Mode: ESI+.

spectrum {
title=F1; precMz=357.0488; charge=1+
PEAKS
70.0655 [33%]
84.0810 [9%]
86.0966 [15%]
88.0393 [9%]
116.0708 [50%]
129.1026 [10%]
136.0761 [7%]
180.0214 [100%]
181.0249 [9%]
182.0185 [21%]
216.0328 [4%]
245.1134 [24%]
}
Low-mass fragments fit 136.0761 C8H10NO+, 129.1026 C6H13N2O+, 116.0708 C5H10NO2+, 88.0393 C3H6NO2+, 86.0966 C5H12N+, 84.0810 C5H10N+, 70.0655 C4H8N+. Formula: undetermined. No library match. Elutes at 0.8 min.

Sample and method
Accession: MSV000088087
